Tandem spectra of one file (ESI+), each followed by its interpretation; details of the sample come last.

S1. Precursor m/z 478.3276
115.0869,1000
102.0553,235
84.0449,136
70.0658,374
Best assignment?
Ranked ion formulas (unconfirmed): C26H44N3O5+ 0.50. Top candidate: [M+H]+ of C26H43N3O5. Under C26H44N3O5+: fragment formulas: 115.0869 C5H11N2O+, 102.0553 C4H8NO2+, 84.0449 C4H6NO+, 70.0658 C4H8N+. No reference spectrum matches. Retention 5.4 min.

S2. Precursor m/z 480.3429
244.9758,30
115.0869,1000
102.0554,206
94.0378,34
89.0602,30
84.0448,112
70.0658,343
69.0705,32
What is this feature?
Tentative composition C26H46N3O5+. Another ion of the same compound would help confirm this. Confidence 0.55. Retention 5.6 min.

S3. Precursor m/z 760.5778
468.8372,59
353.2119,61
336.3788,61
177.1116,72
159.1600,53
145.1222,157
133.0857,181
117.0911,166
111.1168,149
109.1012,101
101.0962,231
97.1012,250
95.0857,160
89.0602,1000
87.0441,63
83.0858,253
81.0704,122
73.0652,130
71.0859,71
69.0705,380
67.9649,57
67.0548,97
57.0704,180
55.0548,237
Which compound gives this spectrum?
Peaks explained: 101.0962 C6H13O+, 97.1012 C7H13+, 89.0602 C4H9O2+, 83.0858 C6H11+, 69.0705 C5H9+, 55.0548 C4H7+. [M+NH4]+ of C38H78O13; a weak lead is CCCCCCCCCCCCCCOCCOCCOCCOCCOCCOCCOCCOCCOCCOCCOCCOCCO or something close to it. Class: Organooxygen compounds. Confidence 0.53. Retention 5.6 min.
Ranked candidates for C38H78O13 [M+NH4]+: CCCCCCCCCCCCCCOCCOCCOCCOCCOCCOCCOCCOCCOCCOCCOCCOCCO, p=13% | CCCCCCCCCCC(O)COCCOCCOCCOCCOCCOCCOCCOCCOCCOCCOCCOCCCC (in silico), p=8% | none of these, p=79%

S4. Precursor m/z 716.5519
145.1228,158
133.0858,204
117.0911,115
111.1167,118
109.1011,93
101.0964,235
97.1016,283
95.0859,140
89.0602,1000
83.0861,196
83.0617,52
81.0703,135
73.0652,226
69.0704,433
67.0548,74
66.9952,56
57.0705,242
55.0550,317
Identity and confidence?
Assigned ions: 97.1016 C7H13+, 89.0602 C4H9O2+, 69.0704 C5H9+, 55.0550 C4H7+. [M+NH4]+ of C36H74O12; a weak lead is CCCCCCCCCCCCCCOCCOCCOCCOCCOCCOCCOCCOCCOCCOCCOCCO or something close to it. Confidence 0.51. Retention 5.7 min.
Ranked candidates for C36H74O12 [M+NH4]+: CCCCCCCCCCCCCCOCCOCCOCCOCCOCCOCCOCCOCCOCCOCCOCCO, p=13% | none of these, p=87%

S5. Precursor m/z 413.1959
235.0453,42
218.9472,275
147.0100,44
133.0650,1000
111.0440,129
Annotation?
Peaks explained: 133.0650 C9H9O+, 111.0440 C6H7O2+. Tentative composition C24H29O6+. Confidence 0.62. Retention 5.7 min.

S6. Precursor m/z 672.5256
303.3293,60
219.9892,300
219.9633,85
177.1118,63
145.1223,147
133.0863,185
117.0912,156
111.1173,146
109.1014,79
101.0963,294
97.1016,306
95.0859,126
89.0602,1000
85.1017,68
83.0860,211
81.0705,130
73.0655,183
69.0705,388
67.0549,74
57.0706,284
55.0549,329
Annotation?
Likely formula C34H70O11 ([M+NH4]+, ion C34H74NO11+). Confidence 0.79. Retention 5.7 min.
Ranked candidates for C34H70O11 [M+NH4]+: CCCCCCCCCCCCCCOCCOCCOCCOCCOCCOCCOCCOCCOCCOCCO, p=44% | CCCCCCCCCCOCCOCCOCCOCCOCCOCCOCCOCCOCCOCCOCCCC, p=13% | CCCCCCCCOCCOCCOCCOCCOCCOCCOCCOCCOCCOCCOCCCCCC, p=7% | none of these, p=36%

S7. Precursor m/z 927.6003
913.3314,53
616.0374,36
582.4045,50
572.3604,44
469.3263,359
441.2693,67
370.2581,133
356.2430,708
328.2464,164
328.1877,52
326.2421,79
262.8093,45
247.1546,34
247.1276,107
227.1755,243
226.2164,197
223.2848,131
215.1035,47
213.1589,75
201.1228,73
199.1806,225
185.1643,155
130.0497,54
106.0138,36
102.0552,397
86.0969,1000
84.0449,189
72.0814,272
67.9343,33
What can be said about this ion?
Likely formula C46H82N6O13 ([M+H]+, ion C46H83N6O13+). Confidence 0.85. Retention 5.8 min.

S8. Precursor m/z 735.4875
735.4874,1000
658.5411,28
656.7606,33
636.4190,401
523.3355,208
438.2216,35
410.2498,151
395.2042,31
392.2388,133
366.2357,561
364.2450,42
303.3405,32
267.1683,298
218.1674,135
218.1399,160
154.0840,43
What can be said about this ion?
Assigned ions: 636.4190 C32H59N3NaO8+, 366.2357 C17H33N3NaO4+, 267.1683 C12H24N2NaO3+, 218.1399 C10H20NO4+. Likely formula C37H68N4O9 ([M+Na]+, ion C37H68N4NaO9+). Confidence 0.77. Retention 5.9 min.

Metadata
The study covers: Botrytis cinerea, Bacillus subtilis
Instrument: Q Exactive HF
Preparation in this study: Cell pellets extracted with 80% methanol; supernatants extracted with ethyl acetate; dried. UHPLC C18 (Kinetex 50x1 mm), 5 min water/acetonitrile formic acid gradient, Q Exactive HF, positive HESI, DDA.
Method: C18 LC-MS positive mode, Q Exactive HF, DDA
Dataset: Botrytis-Bacillus - Interaction
Tags: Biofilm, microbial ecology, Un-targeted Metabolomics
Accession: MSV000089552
